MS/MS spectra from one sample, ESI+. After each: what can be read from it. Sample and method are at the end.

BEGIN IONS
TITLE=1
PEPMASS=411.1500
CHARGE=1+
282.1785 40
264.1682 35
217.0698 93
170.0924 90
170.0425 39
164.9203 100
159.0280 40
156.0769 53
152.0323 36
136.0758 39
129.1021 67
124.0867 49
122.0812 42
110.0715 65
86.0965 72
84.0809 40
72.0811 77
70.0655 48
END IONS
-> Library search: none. Formula: undetermined. Small ions: 136.0758 C8H10NO+, 129.1021 C6H13N2O+, 124.0867 C6H10N3+, 122.0812 C4H12NO3+, 86.0965 C5H12N+, 84.0809 C5H10N+, 72.0811 C4H10N+, 70.0655 C4H8N+. It comes off at 21 s.

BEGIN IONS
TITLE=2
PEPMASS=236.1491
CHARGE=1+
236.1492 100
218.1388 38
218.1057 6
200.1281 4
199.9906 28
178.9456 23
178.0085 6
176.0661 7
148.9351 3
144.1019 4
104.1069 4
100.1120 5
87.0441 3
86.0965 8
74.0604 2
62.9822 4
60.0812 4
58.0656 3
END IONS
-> Likely formula C10H21NO5 ([M+H]+, ion C10H22NO5+). It comes off at 18 s.

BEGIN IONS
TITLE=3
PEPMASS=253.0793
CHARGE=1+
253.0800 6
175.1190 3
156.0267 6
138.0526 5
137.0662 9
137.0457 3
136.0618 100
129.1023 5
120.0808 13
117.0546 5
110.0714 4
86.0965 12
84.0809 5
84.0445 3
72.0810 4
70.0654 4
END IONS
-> Composition C9H14N2NaO5+; not identified further. This ion alone may not settle the call. It comes off at 21 s.

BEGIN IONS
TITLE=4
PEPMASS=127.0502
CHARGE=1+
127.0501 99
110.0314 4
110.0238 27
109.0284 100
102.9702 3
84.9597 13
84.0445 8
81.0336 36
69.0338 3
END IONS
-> Composition C5H7N2O2+; not identified further. A better scan would help confirm this. It comes off at 24 s.

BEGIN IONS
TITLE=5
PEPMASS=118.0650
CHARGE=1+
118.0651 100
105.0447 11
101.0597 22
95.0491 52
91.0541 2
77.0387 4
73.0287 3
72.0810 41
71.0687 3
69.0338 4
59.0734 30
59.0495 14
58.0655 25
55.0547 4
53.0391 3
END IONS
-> Composition C8H8N+; not identified further. It comes off at 37 s.

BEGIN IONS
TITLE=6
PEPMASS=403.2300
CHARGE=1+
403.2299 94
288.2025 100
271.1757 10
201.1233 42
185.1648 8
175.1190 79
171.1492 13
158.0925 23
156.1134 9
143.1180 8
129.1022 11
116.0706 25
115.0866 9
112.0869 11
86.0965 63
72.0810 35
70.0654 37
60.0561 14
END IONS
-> Likely formula C16H30N6O6 ([M+H]+, ion C16H31N6O6+). Likely class: Polypeptides. It comes off at 24 s.
Possible structures for C16H30N6O6 [M+H]+ (probability): aspartylleucylarginine, CC(C)CC(NC(=O)C(N)CC(=O)O)C(=O)NC(CCCN=C(N)N)C(=O)O (0.30) | Asp-Ile-Arg, CCC(C)C(NC(=O)C(N)CC(=O)O)C(=O)NC(CCCN=C(N)N)C(=O)O (0.25) | something else (0.45)
Fragment ions: 70.0654 = C4H8N+ | 72.0810 = C4H10N+ | 86.0965 = C5H12N+ | 112.0869 = C5H10N3+ | 115.0866 = C5H11N2O+ | 116.0706 = C5H10NO2+ | 129.1022 = C6H13N2O+ | 143.1180 = C7H15N2O+ | 156.1134 = C7H14N3O+ | 158.0925 = C6H12N3O2+ | 171.1492 = C9H19N2O+ | 175.1190 = C6H15N4O2+ | 185.1648 = C10H21N2O+ | 201.1233 = C9H17N2O3+ | 271.1757 = C12H23N4O3+ (loss of C4H8N2O3) | 288.2025 = C12H26N5O3+ (loss of C4H5NO3) | 403.2299 = C16H31N6O6+ (precursor)

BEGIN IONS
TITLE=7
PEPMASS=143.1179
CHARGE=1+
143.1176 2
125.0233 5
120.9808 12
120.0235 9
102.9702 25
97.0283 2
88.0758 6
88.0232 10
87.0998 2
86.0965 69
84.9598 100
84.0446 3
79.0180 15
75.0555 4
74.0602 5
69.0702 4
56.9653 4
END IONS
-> Composition C7H15N2O+; not identified further. A better scan would help confirm this. Much of the strong signal is not assigned to this ion. It comes off at 35 s.

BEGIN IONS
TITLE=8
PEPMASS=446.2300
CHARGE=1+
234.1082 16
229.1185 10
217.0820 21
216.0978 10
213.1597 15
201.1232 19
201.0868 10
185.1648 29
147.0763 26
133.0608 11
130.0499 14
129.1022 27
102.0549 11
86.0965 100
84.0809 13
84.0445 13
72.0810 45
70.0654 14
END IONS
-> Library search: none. Formula: undetermined. Small ions: 147.0763 C5H11N2O3+, 130.0499 C5H8NO3+, 129.1022 C6H13N2O+, 102.0549 C4H8NO2+, 86.0965 C5H12N+, 84.0809 C5H10N+, 84.0445 C4H6NO+, 72.0810 C4H10N+, 70.0654 C4H8N+. It comes off at 31 s.

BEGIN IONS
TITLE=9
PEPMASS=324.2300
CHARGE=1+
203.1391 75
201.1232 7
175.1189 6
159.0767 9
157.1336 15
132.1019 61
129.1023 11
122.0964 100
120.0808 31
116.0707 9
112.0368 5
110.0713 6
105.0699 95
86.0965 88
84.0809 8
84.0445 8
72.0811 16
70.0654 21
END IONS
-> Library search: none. Formula: undetermined. Small ions: 159.0767 C6H11N2O3+, 157.1336 C8H17N2O+, 132.1019 C6H14NO2+, 129.1023 C6H13N2O+, 122.0964 C8H12N+, 120.0808 C8H10N+, 116.0707 C5H10NO2+, 110.0713 C5H8N3+, 105.0699 C8H9+, 86.0965 C5H12N+, 84.0809 C5H10N+, 84.0445 C4H6NO+, 72.0811 C4H10N+, 70.0654 C4H8N+. It comes off at 38 s.

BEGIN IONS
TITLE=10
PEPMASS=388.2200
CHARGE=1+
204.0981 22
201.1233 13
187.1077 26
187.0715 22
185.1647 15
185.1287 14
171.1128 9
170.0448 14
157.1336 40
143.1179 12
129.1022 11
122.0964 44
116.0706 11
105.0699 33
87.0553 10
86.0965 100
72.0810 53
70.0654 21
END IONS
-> Likely formula C16H29N5O6 ([M+H]+, ion C16H30N5O6+). A better scan would help confirm this. It comes off at 38 s.
Fragment ions: 70.0654 = C4H8N+ | 72.0810 = C4H10N+ | 86.0965 = C5H12N+ | 87.0553 = C3H7N2O+ | 105.0699 = C8H9+ | 116.0706 = C5H10NO2+ | 122.0964 = C8H12N+ | 129.1022 = C6H13N2O+ | 143.1179 = C7H15N2O+ | 157.1336 = C8H17N2O+ | 170.0448 = C7H8NO4+ | 171.1128 = C8H15N2O2+ | 185.1287 = C9H17N2O2+ | 185.1647 = C10H21N2O+ | 187.0715 = C7H11N2O4+ | 187.1077 = C8H15N2O3+ | 201.1233 = C9H17N2O3+ (loss of C7H13N3O3) | 204.0981 = C7H14N3O4+ (loss of C9H16N2O2)

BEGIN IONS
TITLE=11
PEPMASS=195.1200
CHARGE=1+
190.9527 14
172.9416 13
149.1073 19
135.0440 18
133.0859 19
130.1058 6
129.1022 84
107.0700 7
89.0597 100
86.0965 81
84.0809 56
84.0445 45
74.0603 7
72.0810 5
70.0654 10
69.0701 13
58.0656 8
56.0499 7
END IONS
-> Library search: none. Formula: undetermined. Small ions: 129.1022 C6H13N2O+, 86.0965 C5H12N+, 84.0809 C5H10N+, 84.0445 C4H6NO+, 74.0603 C3H8NO+, 72.0810 C4H10N+, 70.0654 C4H8N+, 69.0701 C5H9+. It comes off at 29 s.

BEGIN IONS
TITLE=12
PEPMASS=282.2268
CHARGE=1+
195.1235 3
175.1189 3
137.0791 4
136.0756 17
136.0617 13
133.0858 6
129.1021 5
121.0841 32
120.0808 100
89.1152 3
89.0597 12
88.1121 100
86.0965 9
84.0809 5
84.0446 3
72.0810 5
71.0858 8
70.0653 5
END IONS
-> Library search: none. Formula: undetermined. Small ions: 88.1121 C5H14N+, 86.0965 C5H12N+, 72.0810 C4H10N+, 71.0858 C5H11+. It comes off at 29 s.

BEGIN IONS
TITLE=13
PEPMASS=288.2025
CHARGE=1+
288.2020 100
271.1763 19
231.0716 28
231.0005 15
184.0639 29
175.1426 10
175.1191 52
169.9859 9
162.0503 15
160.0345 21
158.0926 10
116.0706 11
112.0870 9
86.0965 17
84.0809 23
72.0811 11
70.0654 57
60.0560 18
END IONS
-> [M+H]+ of C12H25N5O3; a weak lead is isoleucylarginine, CCC(C)C(N)C(=O)NC(CCCN=C(N)N)C(=O)O or something close to it. Likely class: Carboxylic acids and derivatives. It comes off at 19 s.
Fragment ions: 70.0654 = C4H8N+ | 72.0811 = C4H10N+ | 84.0809 = C5H10N+ | 86.0965 = C5H12N+ | 112.0870 = C5H10N3+ (loss of C7H16N2O3) | 116.0706 = C5H10NO2+ (loss of C7H16N4O) | 158.0926 = C6H12N3O2+ (loss of C6H14N2O) | 175.1191 = C6H15N4O2+ (loss of C6H11NO) | 271.1763 = C12H23N4O3+ (loss of NH3) | 288.2020 = C12H26N5O3+ (precursor)

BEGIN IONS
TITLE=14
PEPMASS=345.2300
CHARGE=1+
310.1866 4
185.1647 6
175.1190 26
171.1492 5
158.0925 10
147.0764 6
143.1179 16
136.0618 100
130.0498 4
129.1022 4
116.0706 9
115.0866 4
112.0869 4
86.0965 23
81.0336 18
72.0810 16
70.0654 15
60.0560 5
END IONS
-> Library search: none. Formula: undetermined. Small ions: 143.1179 C7H15N2O+, 136.0618 C5H6N5+, 116.0706 C5H10NO2+, 86.0965 C5H12N+, 81.0336 C5H5O+, 72.0810 C4H10N+, 70.0654 C4H8N+. It comes off at 22 s.

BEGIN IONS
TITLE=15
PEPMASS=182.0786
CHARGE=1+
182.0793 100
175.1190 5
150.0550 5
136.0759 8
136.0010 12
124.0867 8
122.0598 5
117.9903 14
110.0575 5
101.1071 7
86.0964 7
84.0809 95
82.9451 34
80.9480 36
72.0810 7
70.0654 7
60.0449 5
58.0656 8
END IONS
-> Composition C7H13NNaO3+; not identified further. A better scan would help confirm this. It comes off at 17 s.

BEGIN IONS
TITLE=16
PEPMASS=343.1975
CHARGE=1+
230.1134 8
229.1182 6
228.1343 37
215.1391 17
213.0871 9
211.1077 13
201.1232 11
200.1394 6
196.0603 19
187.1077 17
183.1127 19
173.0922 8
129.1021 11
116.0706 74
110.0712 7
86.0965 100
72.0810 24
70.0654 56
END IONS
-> [M+H]+ of C15H26N4O5; a weak lead is Leu-Asn-Pro, CC(C)CC(N)C(=O)NC(CC(N)=O)C(=O)N1CCCC1C(=O)O or something close to it. It comes off at 32 s.
Possible structures for C15H26N4O5 [M+H]+ (probability): Leu-Asn-Pro, CC(C)CC(N)C(=O)NC(CC(N)=O)C(=O)N1CCCC1C(=O)O (0.38) | Ile-Asn-Pro, CCC(C)C(N)C(=O)NC(CC(N)=O)C(=O)N1CCCC1C(=O)O (0.07) | something else (0.55)
Fragment ions: 70.0654 = C4H8N+ | 72.0810 = C4H10N+ | 86.0965 = C5H12N+ | 110.0712 = C5H8N3+ | 116.0706 = C5H10NO2+ | 129.1021 = C6H13N2O+ | 173.0922 = C7H13N2O3+ (loss of C8H14N2O2) | 183.1127 = C9H15N2O2+ (loss of C6H12N2O3) | 187.1077 = C8H15N2O3+ (loss of C7H12N2O2) | 196.0603 = C9H10NO4+ (loss of C6H17N3O) | 200.1394 = C9H18N3O2+ (loss of C6H9NO3) | 201.1232 = C9H17N2O3+ (loss of C6H10N2O2) | 211.1077 = C10H15N2O3+ (loss of C5H12N2O2) | 213.0871 = C9H13N2O4+ (loss of C6H14N2O) | 215.1391 = C10H19N2O3+ (loss of C5H8N2O2) | 228.1343 = C10H18N3O3+ (loss of C5H9NO2) | 229.1182 = C10H17N2O4+ (loss of C5H10N2O) | 230.1134 = C9H16N3O4+ (loss of C6H11NO)

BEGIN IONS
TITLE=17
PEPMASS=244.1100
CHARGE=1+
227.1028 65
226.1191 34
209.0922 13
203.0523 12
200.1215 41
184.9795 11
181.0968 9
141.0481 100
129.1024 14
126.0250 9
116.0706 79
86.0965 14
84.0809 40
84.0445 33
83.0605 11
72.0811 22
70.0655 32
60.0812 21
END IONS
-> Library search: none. Formula: undetermined. Mass differences fit CO2 to 200.1215. Small ions: 129.1024 C6H13N2O+, 116.0706 C5H10NO2+, 86.0965 C5H12N+, 84.0809 C5H10N+, 84.0445 C4H6NO+, 83.0605 C4H7N2+, 72.0811 C4H10N+, 70.0655 C4H8N+, 60.0812 C3H10N+. It comes off at 19 s.

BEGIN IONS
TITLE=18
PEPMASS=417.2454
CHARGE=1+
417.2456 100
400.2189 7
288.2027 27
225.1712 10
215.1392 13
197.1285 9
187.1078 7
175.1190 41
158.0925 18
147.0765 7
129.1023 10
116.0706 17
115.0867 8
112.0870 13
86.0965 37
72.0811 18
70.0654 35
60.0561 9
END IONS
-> [M+H]+ of C17H32N6O6; a weak lead is isoleucylglutamylarginine, CCC(C)C(N)C(=O)NC(CCC(=O)O)C(=O)NC(CCCN=C(N)N)C(=O)O or something close to it. Likely class: Polypeptides. It comes off at 23 s.
Fragment ions: 70.0654 = C4H8N+ | 72.0811 = C4H10N+ | 86.0965 = C5H12N+ | 112.0870 = C5H10N3+ | 115.0867 = C5H11N2O+ | 116.0706 = C5H10NO2+ | 129.1023 = C6H13N2O+ | 147.0765 = C5H11N2O3+ | 158.0925 = C6H12N3O2+ | 175.1190 = C6H15N4O2+ | 187.1078 = C8H15N2O3+ | 197.1285 = C10H17N2O2+ | 215.1392 = C10H19N2O3+ | 225.1712 = C11H21N4O+ (loss of C6H12N2O5) | 288.2027 = C12H26N5O3+ (loss of C5H7NO3) | 400.2189 = C17H30N5O6+ (loss of NH3) | 417.2456 = C17H33N6O6+ (precursor)

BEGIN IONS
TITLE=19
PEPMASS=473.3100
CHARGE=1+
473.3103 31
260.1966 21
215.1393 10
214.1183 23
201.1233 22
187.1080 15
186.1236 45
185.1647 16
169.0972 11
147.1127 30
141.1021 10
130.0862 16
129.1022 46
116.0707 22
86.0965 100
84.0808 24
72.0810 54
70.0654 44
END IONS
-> Likely formula C21H40N6O6 ([M+H]+, ion C21H41N6O6+). It comes off at 33 s.
Fragment ions: 70.0654 = C4H8N+ | 72.0810 = C4H10N+ | 84.0808 = C5H10N+ | 86.0965 = C5H12N+ | 116.0707 = C5H10NO2+ | 129.1022 = C6H13N2O+ | 130.0862 = C6H12NO2+ | 141.1021 = C7H13N2O+ | 147.1127 = C6H15N2O2+ | 169.0972 = C8H13N2O2+ | 185.1647 = C10H21N2O+ | 186.1236 = C8H16N3O2+ | 187.1080 = C8H15N2O3+ | 201.1233 = C9H17N2O3+ | 214.1183 = C9H16N3O3+ | 215.1393 = C10H19N2O3+ | 260.1966 = C12H26N3O3+ | 473.3103 = C21H41N6O6+ (precursor)

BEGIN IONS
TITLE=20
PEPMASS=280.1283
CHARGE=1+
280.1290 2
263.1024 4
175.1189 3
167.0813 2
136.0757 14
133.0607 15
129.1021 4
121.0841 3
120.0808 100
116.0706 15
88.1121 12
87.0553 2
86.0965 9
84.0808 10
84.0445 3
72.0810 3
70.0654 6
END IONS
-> [M+H]+ of C13H17N3O4; a weak lead is Phe-Asn, NC(=O)CC(NC(=O)C(N)Cc1ccccc1)C(=O)O or something close to it. Likely class: Carboxylic acids and derivatives. It comes off at 26 s.
Possible structures for C13H17N3O4 [M+H]+ (probability): Phe-Asn, NC(=O)CC(NC(=O)C(N)Cc1ccccc1)C(=O)O (0.57) | something else (0.43)
Fragment ions: 70.0654 = C4H8N+ | 84.0808 = C5H10N+ (loss of C8H8N2O4) | 86.0965 = C5H12N+ (loss of C8H6N2O4) | 88.1121 = C5H14N+ (loss of C8H4N2O4) | 116.0706 = C5H10NO2+ (loss of C8H8N2O2) | 120.0808 = C8H10N+ (loss of C5H8N2O4) | 133.0607 = C4H9N2O3+ (loss of C9H9NO) | 136.0757 = C8H10NO+ (loss of C5H8N2O3) | 263.1024 = C13H15N2O4+ (loss of NH3) | 280.1290 = C13H18N3O4+ (precursor)

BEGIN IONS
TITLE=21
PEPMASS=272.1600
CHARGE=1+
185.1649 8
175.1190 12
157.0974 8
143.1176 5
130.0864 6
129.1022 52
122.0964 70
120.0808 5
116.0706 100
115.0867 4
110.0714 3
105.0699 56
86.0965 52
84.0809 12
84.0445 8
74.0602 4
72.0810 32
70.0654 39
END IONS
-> Likely formula C12H21N3O4 ([M+H]+, ion C12H22N3O4+). Likely class: Carboxylic acids and derivatives. It comes off at 39 s.
Possible structures for C12H21N3O4 [M+H]+ (probability): Val-Gly-Pro, CC(C)C(N)C(=O)NCC(=O)N1CCCC1C(=O)O (0.09) | Gly-Val-Pro, CC(C)C(NC(=O)CN)C(=O)N1CCCC1C(=O)O (0.09) | 1-[2-(carbamoylamino)hexanoyl]pyrrolidine-2-carboxylic acid, CCCCC(NC(N)=O)C(=O)N1CCCC1C(=O)O (0.04) | something else (0.78)
Fragment ions: 70.0654 = C4H8N+ | 72.0810 = C4H10N+ | 74.0602 = C3H8NO+ (loss of C9H14N2O3) | 84.0445 = C4H6NO+ (loss of C8H16N2O3) | 84.0809 = C5H10N+ (loss of C7H12N2O4) | 86.0965 = C5H12N+ (loss of C7H10N2O4) | 105.0699 = C8H9+ (loss of C4H13N3O4) | 115.0867 = C5H11N2O+ (loss of C7H11NO3) | 116.0706 = C5H10NO2+ (loss of C7H12N2O2) | 120.0808 = C8H10N+ (loss of C4H12N2O4) | 122.0964 = C8H12N+ (loss of C4H10N2O4) | 129.1022 = C6H13N2O+ (loss of C6H9NO3) | 130.0864 = C6H12NO2+ (loss of C6H10N2O2) | 143.1176 = C7H15N2O+ (loss of C5H7NO3) | 157.0974 = C7H13N2O2+ (loss of C5H9NO2) | 185.1649 = C10H21N2O+ (loss of C2HNO3)

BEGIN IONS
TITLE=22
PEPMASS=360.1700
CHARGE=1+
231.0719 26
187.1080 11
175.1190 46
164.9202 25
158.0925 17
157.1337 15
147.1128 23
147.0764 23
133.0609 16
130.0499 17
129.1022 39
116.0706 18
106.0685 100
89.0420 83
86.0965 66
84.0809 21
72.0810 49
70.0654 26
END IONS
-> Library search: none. Tentative formulas, best first: C14H26N5O4S+ (95% of fragment height). Small ions: 158.0925 C6H12N3O2+, 157.1337 C8H17N2O+, 147.1128 C6H15N2O2+, 147.0764 C5H11N2O3+, 130.0499 C5H8NO3+, 129.1022 C6H13N2O+, 116.0706 C5H10NO2+, 86.0965 C5H12N+, 84.0809 C5H10N+, 72.0810 C4H10N+, 70.0654 C4H8N+. It comes off at 20 s.

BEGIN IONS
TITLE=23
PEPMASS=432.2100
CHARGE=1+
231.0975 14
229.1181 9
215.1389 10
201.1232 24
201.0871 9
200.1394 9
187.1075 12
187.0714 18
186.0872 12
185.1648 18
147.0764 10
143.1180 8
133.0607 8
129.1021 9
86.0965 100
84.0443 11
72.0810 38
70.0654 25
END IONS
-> Tentative composition C17H30N5O8+. A better scan would help confirm this. It comes off at 31 s.
Fragment ions: 70.0654 = C4H8N+ | 72.0810 = C4H10N+ | 84.0443 = C4H6NO+ | 86.0965 = C5H12N+ | 129.1021 = C6H13N2O+ | 133.0607 = C4H9N2O3+ | 143.1180 = C7H15N2O+ | 147.0764 = C5H11N2O3+ | 185.1648 = C10H21N2O+ | 186.0872 = C7H12N3O3+ | 187.0714 = C7H11N2O4+ | 187.1075 = C8H15N2O3+ | 200.1394 = C9H18N3O2+ | 201.0871 = C8H13N2O4+ | 201.1232 = C9H17N2O3+ | 215.1389 = C10H19N2O3+ | 229.1181 = C10H17N2O4+ | 231.0975 = C9H15N2O5+

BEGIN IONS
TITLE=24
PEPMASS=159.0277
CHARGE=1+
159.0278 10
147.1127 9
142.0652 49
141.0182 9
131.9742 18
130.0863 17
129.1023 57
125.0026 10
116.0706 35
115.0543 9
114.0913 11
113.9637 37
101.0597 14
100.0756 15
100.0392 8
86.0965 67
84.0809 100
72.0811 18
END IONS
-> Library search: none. Formula: undetermined. It comes off at 22 s.

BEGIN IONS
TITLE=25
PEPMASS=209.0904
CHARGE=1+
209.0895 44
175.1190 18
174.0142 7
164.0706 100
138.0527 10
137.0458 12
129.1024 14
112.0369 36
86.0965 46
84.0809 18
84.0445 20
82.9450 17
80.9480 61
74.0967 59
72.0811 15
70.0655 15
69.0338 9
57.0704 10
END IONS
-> Tentative composition C8H14N2NaO3+. This ion alone may not settle the call. It comes off at 20 s.
Fragment ions: 57.0704 = C4H9+ (loss of C4H5N2NaO3) | 69.0338 = C4H5O+ (loss of C4H9N2NaO2) | 70.0655 = C4H8N+ (loss of C4H6NNaO3) | 72.0811 = C4H10N+ (loss of C4H4NNaO3) | 74.0967 = C4H12N+ (loss of C4H2NNaO3) | 84.0445 = C4H6NO+ (loss of C4H8NNaO2) | 84.0809 = C5H10N+ (loss of C3H4NNaO3) | 86.0965 = C5H12N+ (loss of C3H2NNaO3) | 112.0369 = C3H7NNaO2+ (loss of C5H7NO) | 129.1024 = C6H13N2O+ (loss of C2HNaO2) | 138.0527 = C5H9NNaO2+ (loss of C3H5NO) | 209.0895 = C8H14N2NaO3+ (precursor)

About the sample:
Source given for the study: environmental samples
Acquired on: Q Exactive
Preparation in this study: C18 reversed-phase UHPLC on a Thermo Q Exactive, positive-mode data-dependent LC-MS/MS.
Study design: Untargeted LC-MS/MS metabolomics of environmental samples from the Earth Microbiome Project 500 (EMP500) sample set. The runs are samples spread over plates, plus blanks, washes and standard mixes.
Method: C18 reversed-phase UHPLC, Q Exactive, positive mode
Dataset: EMP 500 Metabolomics
